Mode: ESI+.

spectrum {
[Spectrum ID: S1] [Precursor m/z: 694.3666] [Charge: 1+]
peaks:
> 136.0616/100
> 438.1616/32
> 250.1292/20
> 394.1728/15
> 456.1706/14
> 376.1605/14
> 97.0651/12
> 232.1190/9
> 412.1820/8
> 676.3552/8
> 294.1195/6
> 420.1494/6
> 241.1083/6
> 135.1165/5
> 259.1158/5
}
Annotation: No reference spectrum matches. No formula scored well. Low-mass fragments fit 136.0616 C5H6N5+, 135.1165 C10H15+, 97.0651 C6H9O+. Commonly read as 136.0616 (protonated adenine), though other structures fit. Retention time: 5.4 min.

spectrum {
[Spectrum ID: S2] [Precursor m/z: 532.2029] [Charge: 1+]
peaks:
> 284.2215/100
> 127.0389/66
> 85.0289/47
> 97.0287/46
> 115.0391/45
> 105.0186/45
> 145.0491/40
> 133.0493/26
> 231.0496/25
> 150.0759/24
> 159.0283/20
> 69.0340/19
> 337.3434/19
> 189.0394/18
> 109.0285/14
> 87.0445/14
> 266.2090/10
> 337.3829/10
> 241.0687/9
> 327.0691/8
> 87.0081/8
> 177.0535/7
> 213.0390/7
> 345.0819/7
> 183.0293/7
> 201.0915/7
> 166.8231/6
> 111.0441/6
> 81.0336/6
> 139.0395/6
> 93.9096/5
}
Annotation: Best ion formula, uncertain: C23H34NO13+. Confidence 0.90. Retention time: 5.3 min.
Peaks:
69.0340: C4H5O+
81.0336: C5H5O+
85.0289: C4H5O2+
87.0081: C3H3O3+
87.0445: C4H7O2+
97.0287: C5H5O2+
105.0186: C3H5O4+
109.0285: C6H5O2+
111.0441: C6H7O2+
115.0391: C5H7O3+
127.0389: C6H7O3+
133.0493: C5H9O4+
139.0395: C7H7O3+
145.0491: C6H9O4+
150.0759: C5H12NO4+
159.0283: C6H7O5+
183.0293: C8H7O5+
189.0394: C7H9O6+
201.0915: C13H13O2+
213.0390: C9H9O6+
231.0496: C9H11O7+
284.2215: C16H30NO3+
345.0819: C14H17O10+

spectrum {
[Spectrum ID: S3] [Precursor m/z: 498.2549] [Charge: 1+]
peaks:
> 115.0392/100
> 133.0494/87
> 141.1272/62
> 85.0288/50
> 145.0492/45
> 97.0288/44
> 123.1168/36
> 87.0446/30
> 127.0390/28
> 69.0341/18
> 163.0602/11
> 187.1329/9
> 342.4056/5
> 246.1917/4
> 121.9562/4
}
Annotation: Best ion formula, uncertain: C21H40NO12+. Confidence 0.83. Retention time: 5.3 min.
Peaks:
69.0341: C4H5O+
85.0288: C4H5O2+
87.0446: C4H7O2+
97.0288: C5H5O2+
115.0392: C5H7O3+
123.1168: C9H15+
127.0390: C6H7O3+
133.0494: C5H9O4+
141.1272: C9H17O+
145.0492: C6H9O4+
163.0602: C6H11O5+
187.1329: C10H19O3+

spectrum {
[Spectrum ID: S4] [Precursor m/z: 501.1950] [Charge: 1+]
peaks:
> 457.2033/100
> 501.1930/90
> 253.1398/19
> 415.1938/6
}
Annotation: Best ion formula, uncertain: C21H34NaO12+. Confidence 0.56. Retention time: 5.6 min.
Peaks:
253.1398: C12H22NaO4+
415.1938: C18H32NaO9+ (C3H2O3 lost)
457.2033: C20H34NaO10+ (CO2 lost)
501.1930: C21H34NaO12+ (precursor)

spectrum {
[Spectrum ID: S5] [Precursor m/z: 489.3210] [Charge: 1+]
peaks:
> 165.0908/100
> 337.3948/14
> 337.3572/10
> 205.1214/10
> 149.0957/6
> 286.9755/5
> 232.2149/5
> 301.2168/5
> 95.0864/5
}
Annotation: Best ion formula, uncertain: C29H45O6+. Confidence 0.74. Retention time: 5.6 min.
Peaks:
95.0864: C7H11+
149.0957: C10H13O+
165.0908: C10H13O2+
205.1214: C13H17O2+
301.2168: C20H29O2+

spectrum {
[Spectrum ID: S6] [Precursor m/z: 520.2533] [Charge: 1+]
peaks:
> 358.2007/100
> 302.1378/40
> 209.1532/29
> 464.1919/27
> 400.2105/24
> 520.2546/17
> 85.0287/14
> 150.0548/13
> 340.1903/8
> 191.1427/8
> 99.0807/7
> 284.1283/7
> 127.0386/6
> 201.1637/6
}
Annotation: C27H38NO9+; most likely C27H37NO9 as [M+H]+. No structure assigned. Confidence 0.74. Retention time: 5.3 min.
Peaks:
85.0287: C4H5O2+
99.0807: C6H11O+
127.0386: C6H7O3+
150.0548: C8H8NO2+
191.1427: C13H19O+
201.1637: C15H21+
209.1532: C13H21O2+
284.1283: C17H18NO3+
302.1378: C17H20NO4+
340.1903: C21H26NO3+
358.2007: C21H28NO4+
400.2105: C23H30NO5+
464.1919: C23H30NO9+ (C4H8 lost)
520.2546: C27H38NO9+ (precursor)

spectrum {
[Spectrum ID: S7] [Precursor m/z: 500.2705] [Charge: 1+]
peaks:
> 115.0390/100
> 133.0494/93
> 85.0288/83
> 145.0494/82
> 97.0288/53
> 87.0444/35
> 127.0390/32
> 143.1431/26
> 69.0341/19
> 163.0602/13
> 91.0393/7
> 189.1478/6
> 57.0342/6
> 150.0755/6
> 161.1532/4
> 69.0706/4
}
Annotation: Best ion formula, uncertain: C21H42NO12+. Confidence 0.85. Retention time: 5.7 min.
Peaks:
57.0342: C3H5O+
69.0341: C4H5O+
69.0706: C5H9+
85.0288: C4H5O2+
87.0444: C4H7O2+
91.0393: C3H7O3+
97.0288: C5H5O2+
115.0390: C5H7O3+
127.0390: C6H7O3+
133.0494: C5H9O4+
143.1431: C9H19O+
145.0494: C6H9O4+
150.0755: C5H12NO4+
161.1532: C9H21O2+
163.0602: C6H11O5+
189.1478: C10H21O3+

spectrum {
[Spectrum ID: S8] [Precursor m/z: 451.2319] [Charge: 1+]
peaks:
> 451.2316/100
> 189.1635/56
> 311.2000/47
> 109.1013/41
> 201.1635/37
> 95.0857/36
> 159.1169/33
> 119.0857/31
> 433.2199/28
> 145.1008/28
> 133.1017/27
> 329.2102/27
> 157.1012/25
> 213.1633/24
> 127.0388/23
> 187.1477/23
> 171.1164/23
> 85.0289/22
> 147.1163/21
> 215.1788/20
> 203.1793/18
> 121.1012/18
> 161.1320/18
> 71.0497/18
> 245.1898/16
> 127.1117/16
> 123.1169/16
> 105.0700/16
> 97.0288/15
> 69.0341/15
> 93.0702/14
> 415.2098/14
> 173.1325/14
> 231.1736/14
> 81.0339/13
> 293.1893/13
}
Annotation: Best ion formula, uncertain: C24H35O8+. Confidence 0.82. Retention time: 5.5 min.
Peaks:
69.0341: C4H5O+
71.0497: C4H7O+
81.0339: C5H5O+
85.0289: C4H5O2+
93.0702: C7H9+
95.0857: C7H11+
97.0288: C5H5O2+
105.0700: C8H9+
109.1013: C8H13+
119.0857: C9H11+
121.1012: C9H13+
123.1169: C9H15+
127.0388: C6H7O3+
127.1117: C8H15O+
133.1017: C10H13+
145.1008: C11H13+
147.1163: C11H15+
157.1012: C12H13+
159.1169: C12H15+
161.1320: C12H17+
171.1164: C13H15+
173.1325: C13H17+
187.1477: C14H19+
189.1635: C14H21+
201.1635: C15H21+
203.1793: C15H23+
213.1633: C16H21+
215.1788: C16H23+
231.1736: C16H23O+
245.1898: C17H25O+
293.1893: C21H25O+
311.2000: C21H27O2+
329.2102: C21H29O3+
415.2098: C24H31O6+ (2 H2O lost)
451.2316: C24H35O8+ (precursor)

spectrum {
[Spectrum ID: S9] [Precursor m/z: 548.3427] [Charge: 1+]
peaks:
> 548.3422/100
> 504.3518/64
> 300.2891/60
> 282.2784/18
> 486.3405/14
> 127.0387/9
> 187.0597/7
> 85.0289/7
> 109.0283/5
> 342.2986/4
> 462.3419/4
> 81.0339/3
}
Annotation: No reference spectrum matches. Tentative formulas, best first: C27H50NO10+ 0.80. If C27H50NO10+: assigned ions: 504.3518 C26H50NO8+, 486.3405 C26H48NO7+, 462.3419 C24H48NO7+, 342.2986 C20H40NO3+, 300.2891 C18H38NO2+, 282.2784 C18H36NO+, 187.0597 C8H11O5+, 127.0387 C6H7O3+, 109.0283 C6H5O2+, 85.0289 C4H5O2+, 81.0339 C5H5O+. Losses from the precursor: CO2 to 504.3518. Retention time: 5.1 min.

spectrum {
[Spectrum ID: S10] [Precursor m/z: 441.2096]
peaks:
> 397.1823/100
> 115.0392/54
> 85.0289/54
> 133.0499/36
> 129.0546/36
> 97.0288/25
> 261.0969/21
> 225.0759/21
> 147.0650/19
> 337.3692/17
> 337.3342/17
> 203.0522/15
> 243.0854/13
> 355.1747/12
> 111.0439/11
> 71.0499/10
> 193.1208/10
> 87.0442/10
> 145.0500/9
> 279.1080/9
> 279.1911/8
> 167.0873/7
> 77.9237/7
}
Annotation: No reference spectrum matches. Tentative formulas, best first: C20H34NaO9+ 0.12. Low-mass fragments fit 129.0546 C6H9O3+, 115.0392 C5H7O3+, 111.0439 C6H7O2+, 97.0288 C5H5O2+, 87.0442 C4H7O2+, 85.0289 C4H5O2+, 71.0499 C4H7O+. Retention time: 5.2 min.

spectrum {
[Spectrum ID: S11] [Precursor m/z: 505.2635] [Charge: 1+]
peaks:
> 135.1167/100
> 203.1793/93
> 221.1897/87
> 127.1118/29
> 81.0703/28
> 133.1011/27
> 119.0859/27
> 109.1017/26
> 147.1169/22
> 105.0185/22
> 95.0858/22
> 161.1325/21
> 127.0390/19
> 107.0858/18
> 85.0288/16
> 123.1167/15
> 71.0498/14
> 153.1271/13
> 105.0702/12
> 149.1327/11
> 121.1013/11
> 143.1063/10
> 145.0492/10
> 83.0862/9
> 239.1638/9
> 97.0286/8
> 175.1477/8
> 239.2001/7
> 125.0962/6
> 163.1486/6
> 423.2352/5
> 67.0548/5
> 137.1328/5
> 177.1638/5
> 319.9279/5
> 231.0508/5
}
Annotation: C24H41O11+; most likely C24H40O11 as [M+H]+. No structure assigned. Confidence 0.88. Retention time: 5.5 min.
Peaks:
67.0548: C5H7+
71.0498: C4H7O+
81.0703: C6H9+
83.0862: C6H11+
85.0288: C4H5O2+
95.0858: C7H11+
97.0286: C5H5O2+
105.0185: C3H5O4+
105.0702: C8H9+
107.0858: C8H11+
109.1017: C8H13+
119.0859: C9H11+
121.1013: C9H13+
123.1167: C9H15+
125.0962: C8H13O+
127.0390: C6H7O3+
127.1118: C8H15O+
133.1011: C10H13+
135.1167: C10H15+
137.1328: C10H17+
143.1063: C8H15O2+
145.0492: C6H9O4+
147.1169: C11H15+
149.1327: C11H17+
153.1271: C10H17O+
161.1325: C12H17+
163.1486: C12H19+
175.1477: C13H19+
177.1638: C13H21+
203.1793: C15H23+
221.1897: C15H25O+
231.0508: C9H11O7+
239.1638: C14H23O3+
239.2001: C15H27O2+

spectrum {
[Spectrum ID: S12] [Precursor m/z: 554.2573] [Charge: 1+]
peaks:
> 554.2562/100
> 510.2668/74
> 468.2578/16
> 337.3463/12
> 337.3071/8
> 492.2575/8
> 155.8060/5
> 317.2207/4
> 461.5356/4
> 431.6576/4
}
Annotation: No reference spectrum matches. No formula scored well. Losses from the precursor: CO2 to 510.2668, C3H2O3 to 468.2578. Retention time: 5.2 min.

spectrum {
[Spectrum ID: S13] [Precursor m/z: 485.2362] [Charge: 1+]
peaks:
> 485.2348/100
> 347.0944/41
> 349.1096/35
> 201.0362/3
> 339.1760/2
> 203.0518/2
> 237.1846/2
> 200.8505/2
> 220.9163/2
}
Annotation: Tentatively Linalool-3-Rutinoside, C=CC(C)(CCC=C(C)C)OC1OC(COC2OC(C)C(O)C(O)C2O)C(O)C(O)C1O or a related isomer (C22H38O10, [M+Na]+). Confidence 0.51. Retention time: 5.4 min.
Candidates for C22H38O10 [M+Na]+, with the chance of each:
27% Linalool-3-Rutinoside, C=CC(C)(CCC=C(C)C)OC1OC(COC2OC(C)C(O)C(O)C2O)C(O)C(O)C1O
5% C=CC(C)(CCC=C(C)C)OC1OC(CO)C(O)C(OC2OC(C)C(O)C(O)C2O)C1O
4% C=CC(C)(CCC=C(C)C)OC1OC(CO)C(O)C(O)C1OC1OC(C)C(O)C(O)C1O
64% not listed
Peaks:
201.0362: C6H10NaO6+
203.0518: C6H12NaO6+
237.1846: C15H25O2+
347.0944: C12H20NaO10+
349.1096: C12H22NaO10+
485.2348: C22H38NaO10+ (precursor)

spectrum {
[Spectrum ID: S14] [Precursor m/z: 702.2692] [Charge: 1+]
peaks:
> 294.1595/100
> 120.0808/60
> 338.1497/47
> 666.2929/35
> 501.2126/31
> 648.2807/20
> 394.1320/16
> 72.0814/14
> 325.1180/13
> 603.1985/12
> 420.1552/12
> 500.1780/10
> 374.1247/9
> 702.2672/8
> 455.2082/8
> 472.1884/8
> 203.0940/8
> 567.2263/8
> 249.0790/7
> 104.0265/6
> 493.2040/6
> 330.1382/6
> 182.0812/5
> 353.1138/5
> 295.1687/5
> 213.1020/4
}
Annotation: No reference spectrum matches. No formula scored well. Losses from the precursor: HCl to 666.2929. Low-mass fragments fit 120.0808 C8H10N+, 72.0814 C4H10N+. Commonly read as 120.0808 (phenylalanine immonium), though other structures fit. Retention time: 5.1 min.

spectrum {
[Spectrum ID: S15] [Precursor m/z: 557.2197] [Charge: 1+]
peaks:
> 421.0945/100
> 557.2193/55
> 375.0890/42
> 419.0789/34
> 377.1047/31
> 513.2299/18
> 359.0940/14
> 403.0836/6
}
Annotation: Best ion formula, uncertain: C24H38NaO13+. Confidence 0.51. Retention time: 5.7 min.
Peaks:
359.0940: C13H20NaO10+
375.0890: C13H20NaO11+
377.1047: C13H22NaO11+
403.0836: C14H20NaO12+
419.0789: C14H20NaO13+
421.0945: C14H22NaO13+
513.2299: C23H38NaO11+ (CO2 lost)
557.2193: C24H38NaO13+ (precursor)

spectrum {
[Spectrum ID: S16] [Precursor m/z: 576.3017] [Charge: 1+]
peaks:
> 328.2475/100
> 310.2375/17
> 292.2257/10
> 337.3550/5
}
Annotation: Best ion formula, uncertain: C27H46NO12+. Confidence 0.79. Retention time: 5.2 min.
Peaks:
292.2257: C18H30NO2+
310.2375: C18H32NO3+
328.2475: C18H34NO4+

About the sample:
Organism or sample type: Monstera deliciosa
Instrument: Orbitrap Fusion
Setting: botanical garden, adult live plants
Material: stem
Title: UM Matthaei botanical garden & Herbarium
